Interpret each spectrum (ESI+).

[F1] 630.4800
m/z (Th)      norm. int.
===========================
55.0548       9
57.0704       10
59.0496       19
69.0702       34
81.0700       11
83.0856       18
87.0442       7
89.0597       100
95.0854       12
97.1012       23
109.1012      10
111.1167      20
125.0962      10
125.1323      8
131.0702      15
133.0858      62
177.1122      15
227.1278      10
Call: Tentatively CCCCCCCCCCCOCCOCCOCCOCCOCCOCCOCCOCCOCCOCCO or a related isomer (C31H64O11, [M+NH4]+). Confidence 0.52. Eluted at 213 s.
Ranked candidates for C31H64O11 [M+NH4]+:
0.07 CCCCCCCCCCCC(O)COCCOCCOCCOCCOCCOCCOCCOCCOCCO (in silico)
0.03 CCCCCCCCCCCOCCOCCOCCOCCOCCOCCOCCOCCOCCOCCO
0.90 none of these
Peak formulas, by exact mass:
227.1278 C12H19O4+
177.1122 C8H17O4+
133.0858 C6H13O3+
131.0702 C6H11O3+
125.1323 C9H17+
125.0962 C8H13O+
111.1167 C8H15+
109.1012 C8H13+
97.1012 C7H13+
95.0854 C7H11+
89.0597 C4H9O2+
87.0442 C4H7O2+
83.0856 C6H11+
81.0700 C6H9+
69.0702 C5H9+
59.0496 C3H7O+
57.0704 C4H9+
55.0548 C4H7+

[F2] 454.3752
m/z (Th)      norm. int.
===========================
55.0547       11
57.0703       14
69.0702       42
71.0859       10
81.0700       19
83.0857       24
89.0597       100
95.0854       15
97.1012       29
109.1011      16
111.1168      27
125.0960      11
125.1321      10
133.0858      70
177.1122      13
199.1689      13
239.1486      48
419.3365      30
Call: C23H52NO7+; most likely C23H48O7 as [M+NH4]+. No structure assigned. A better scan would help confirm this. Confidence 0.77. Eluted at 213 s.
Peak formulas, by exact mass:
419.3365 C23H47O6+ loss of H2O + NH3
239.1486 C10H23O6+
199.1689 C12H23O2+
177.1122 C8H17O4+
133.0858 C6H13O3+
125.1321 C9H17+
125.0960 C8H13O+
111.1168 C8H15+
109.1011 C8H13+
97.1012 C7H13+
95.0854 C7H11+
89.0597 C4H9O2+
83.0857 C6H11+
81.0700 C6H9+
71.0859 C5H11+
69.0702 C5H9+
57.0703 C4H9+
55.0547 C4H7+

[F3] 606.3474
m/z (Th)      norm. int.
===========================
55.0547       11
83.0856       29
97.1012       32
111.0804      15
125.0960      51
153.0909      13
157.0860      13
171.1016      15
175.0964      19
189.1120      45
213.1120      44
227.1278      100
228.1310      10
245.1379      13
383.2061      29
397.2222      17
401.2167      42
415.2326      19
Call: Ion formula probably C29H52NO12+. Eluted at 213 s.
Peak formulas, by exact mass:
415.2326 C21H35O8+
401.2167 C20H33O8+
397.2222 C21H33O7+
383.2061 C20H31O7+
245.1379 C12H21O5+
227.1278 C12H19O4+
213.1120 C11H17O4+
189.1120 C9H17O4+
175.0964 C8H15O4+
171.1016 C9H15O3+
157.0860 C8H13O3+
153.0909 C9H13O2+
125.0960 C8H13O+
111.0804 C7H11O+
97.1012 C7H13+
83.0856 C6H11+
55.0547 C4H7+

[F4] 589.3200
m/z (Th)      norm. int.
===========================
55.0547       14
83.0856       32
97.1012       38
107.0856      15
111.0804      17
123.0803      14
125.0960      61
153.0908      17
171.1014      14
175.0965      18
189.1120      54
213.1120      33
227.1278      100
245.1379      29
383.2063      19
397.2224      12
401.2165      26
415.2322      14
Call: Ion formula probably C29H49O12+. Eluted at 213 s.
Peak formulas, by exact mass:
415.2322 C21H35O8+
401.2165 C20H33O8+
397.2224 C21H33O7+
383.2063 C20H31O7+
245.1379 C12H21O5+
227.1278 C12H19O4+
213.1120 C11H17O4+
189.1120 C9H17O4+
175.0965 C8H15O4+
171.1014 C9H15O3+
153.0908 C9H13O2+
125.0960 C8H13O+
123.0803 C8H11O+
111.0804 C7H11O+
107.0856 C8H11+
97.1012 C7H13+
83.0856 C6H11+
55.0547 C4H7+

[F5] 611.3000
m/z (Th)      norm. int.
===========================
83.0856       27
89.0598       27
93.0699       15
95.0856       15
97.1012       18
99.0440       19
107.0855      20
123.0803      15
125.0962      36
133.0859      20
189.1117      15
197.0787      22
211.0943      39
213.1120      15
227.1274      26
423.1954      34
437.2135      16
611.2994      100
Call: Fragments with one fitting formula: 107.0855 C8H11+, 97.1012 C7H13+, 95.0856 C7H11+, 93.0699 C7H9+, 89.0598 C4H9O2+, 83.0856 C6H11+. Eluted at 214 s.

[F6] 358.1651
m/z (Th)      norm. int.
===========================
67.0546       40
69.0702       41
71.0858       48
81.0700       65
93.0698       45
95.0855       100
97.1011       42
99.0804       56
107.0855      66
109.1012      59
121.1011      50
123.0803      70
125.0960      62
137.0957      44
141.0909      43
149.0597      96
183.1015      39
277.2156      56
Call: Ion formula probably C20H24NO5+. Confidence 0.56. Eluted at 214 s.
Peak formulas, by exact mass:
183.1015 C10H15O3+
149.0597 C9H9O2+
141.0909 C8H13O2+
137.0957 C9H13O+
125.0960 C8H13O+
123.0803 C8H11O+
121.1011 C9H13+
109.1012 C8H13+
107.0855 C8H11+
99.0804 C6H11O+
97.1011 C7H13+
95.0855 C7H11+
93.0698 C7H9+
81.0700 C6H9+
71.0858 C5H11+
69.0702 C5H9+
67.0546 C5H7+

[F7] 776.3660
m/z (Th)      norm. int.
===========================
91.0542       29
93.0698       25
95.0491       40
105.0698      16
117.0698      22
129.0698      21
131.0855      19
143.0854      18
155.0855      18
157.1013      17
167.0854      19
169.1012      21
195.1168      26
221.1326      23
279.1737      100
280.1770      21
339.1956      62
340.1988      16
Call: C36H58NO17+; most likely C36H54O17 as [M+NH4]+. No structure assigned. Confidence 0.85. Eluted at 214 s.
Peak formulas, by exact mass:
339.1956 C22H27O3+
279.1737 C20H23O+
221.1326 C17H17+
195.1168 C15H15+
169.1012 C13H13+
167.0854 C13H11+
157.1013 C12H13+
155.0855 C12H11+
143.0854 C11H11+
131.0855 C10H11+
129.0698 C10H9+
117.0698 C9H9+
105.0698 C8H9+
95.0491 C6H7O+
93.0698 C7H9+
91.0542 C7H7+

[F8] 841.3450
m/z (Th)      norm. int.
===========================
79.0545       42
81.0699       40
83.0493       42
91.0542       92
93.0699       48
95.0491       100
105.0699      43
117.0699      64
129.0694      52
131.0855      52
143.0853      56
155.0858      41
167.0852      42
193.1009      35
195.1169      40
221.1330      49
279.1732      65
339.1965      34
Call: Fragments with one fitting formula: 155.0858 C12H11+, 143.0853 C11H11+, 131.0855 C10H11+, 129.0694 C10H9+, 117.0699 C9H9+, 105.0699 C8H9+, 93.0699 C7H9+, 91.0542 C7H7+, 81.0699 C6H9+, 79.0545 C6H7+. Eluted at 214 s.

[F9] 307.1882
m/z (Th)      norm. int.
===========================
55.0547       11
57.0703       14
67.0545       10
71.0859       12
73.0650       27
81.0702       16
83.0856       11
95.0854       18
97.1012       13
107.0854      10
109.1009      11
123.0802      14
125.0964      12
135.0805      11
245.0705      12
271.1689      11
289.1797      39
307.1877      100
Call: Ion formula C18H27O4+; adduct and structure open. A better scan would help confirm this. Confidence 0.92. Eluted at 215 s.
Peak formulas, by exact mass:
307.1877 C18H27O4+ precursor
289.1797 C18H25O3+ loss of H2O
271.1689 C18H23O2+ loss of 2 H2O
135.0805 C9H11O+
125.0964 C8H13O+
123.0802 C8H11O+
109.1009 C8H13+
107.0854 C8H11+
97.1012 C7H13+
95.0854 C7H11+
83.0856 C6H11+
81.0702 C6H9+
73.0650 C4H9O+
71.0859 C5H11+
67.0545 C5H7+
57.0703 C4H9+
55.0547 C4H7+

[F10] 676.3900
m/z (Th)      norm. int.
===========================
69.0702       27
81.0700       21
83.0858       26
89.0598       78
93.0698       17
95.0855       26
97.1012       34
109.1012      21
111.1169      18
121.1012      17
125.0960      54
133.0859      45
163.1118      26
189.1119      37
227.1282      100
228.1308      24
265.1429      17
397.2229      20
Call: Fragments with one fitting formula: 121.1012 C9H13+, 111.1169 C8H15+, 109.1012 C8H13+, 97.1012 C7H13+, 95.0855 C7H11+, 93.0698 C7H9+, 89.0598 C4H9O2+, 83.0858 C6H11+, 81.0700 C6H9+, 69.0702 C5H9+. Formula candidates: C33H58NO13+ (96% of fragment height). Eluted at 215 s.

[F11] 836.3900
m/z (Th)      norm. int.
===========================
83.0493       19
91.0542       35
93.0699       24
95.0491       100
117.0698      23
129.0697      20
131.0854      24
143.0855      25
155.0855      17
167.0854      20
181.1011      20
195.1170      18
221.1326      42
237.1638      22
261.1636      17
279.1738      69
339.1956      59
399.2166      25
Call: Fragments with one fitting formula: 155.0855 C12H11+, 143.0855 C11H11+, 131.0854 C10H11+, 129.0697 C10H9+, 117.0698 C9H9+, 93.0699 C7H9+, 91.0542 C7H7+. Eluted at 215 s.

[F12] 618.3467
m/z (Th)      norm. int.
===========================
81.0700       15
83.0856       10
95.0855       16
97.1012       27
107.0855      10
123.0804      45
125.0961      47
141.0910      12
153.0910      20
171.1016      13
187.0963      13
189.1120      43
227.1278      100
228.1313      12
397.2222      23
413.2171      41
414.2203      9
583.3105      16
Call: Precursor loses H2O + NH3 to 583.3105. Fragments with one fitting formula: 107.0855 C8H11+, 97.1012 C7H13+, 95.0855 C7H11+, 83.0856 C6H11+, 81.0700 C6H9+. Formula candidates: C30H52NO12+ (93% of fragment height). Eluted at 215 s.

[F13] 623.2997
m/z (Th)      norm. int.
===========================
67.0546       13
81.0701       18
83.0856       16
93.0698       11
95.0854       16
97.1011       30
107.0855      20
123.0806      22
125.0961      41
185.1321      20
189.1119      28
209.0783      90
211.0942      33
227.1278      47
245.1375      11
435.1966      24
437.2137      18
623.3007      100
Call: Ion formula probably C30H48NaO12+. Confidence 0.58. Eluted at 216 s.
Peak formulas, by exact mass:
623.3007 C30H48NaO12+ precursor
435.1966 C21H32NaO8+
227.1278 C12H19O4+
211.0942 C9H16NaO4+
209.0783 C9H14NaO4+
189.1119 C9H17O4+
185.1321 C14H17+
125.0961 C8H13O+
123.0806 C8H11O+
107.0855 C8H11+
97.1011 C7H13+
95.0854 C7H11+
93.0698 C7H9+
83.0856 C6H11+
81.0701 C6H9+
67.0546 C5H7+

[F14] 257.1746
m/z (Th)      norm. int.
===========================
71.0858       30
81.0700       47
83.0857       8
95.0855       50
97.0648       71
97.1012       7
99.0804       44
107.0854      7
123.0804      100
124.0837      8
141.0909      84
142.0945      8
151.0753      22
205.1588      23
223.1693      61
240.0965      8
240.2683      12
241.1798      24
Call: Ion formula probably C14H25O4+. Confidence 0.81. Eluted at 216 s.
Peak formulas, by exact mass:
141.0909 C8H13O2+
123.0804 C8H11O+
107.0854 C8H11+
99.0804 C6H11O+
97.1012 C7H13+
97.0648 C6H9O+
95.0855 C7H11+
83.0857 C6H11+
81.0700 C6H9+
71.0858 C5H11+

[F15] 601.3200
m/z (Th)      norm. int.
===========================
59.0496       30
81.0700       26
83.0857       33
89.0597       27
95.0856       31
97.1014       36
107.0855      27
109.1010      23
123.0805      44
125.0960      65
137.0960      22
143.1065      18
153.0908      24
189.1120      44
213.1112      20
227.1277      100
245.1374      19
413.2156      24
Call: C30H49O12+; most likely C30H48O12 as [M+H]+. No structure assigned. A better scan would help confirm this. Confidence 0.84. Eluted at 216 s.
Peak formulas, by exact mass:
413.2156 C21H33O8+
245.1374 C12H21O5+
227.1277 C12H19O4+
213.1112 C11H17O4+
189.1120 C9H17O4+
153.0908 C9H13O2+
143.1065 C8H15O2+
137.0960 C9H13O+
125.0960 C8H13O+
123.0805 C8H11O+
109.1010 C8H13+
107.0855 C8H11+
97.1014 C7H13+
95.0856 C7H11+
89.0597 C4H9O2+
83.0857 C6H11+
81.0700 C6H9+
59.0496 C3H7O+

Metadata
Organism or sample type: Homo sapiens
Acquired on: Q Exactive
This injection: time: day 6; extract: ethanol-water (9:1); method: C18 reverse phase, positive ESI, Q Exactive; material: oral cavity swab
Keywords: SEED, untargeted metabolomics, fecal
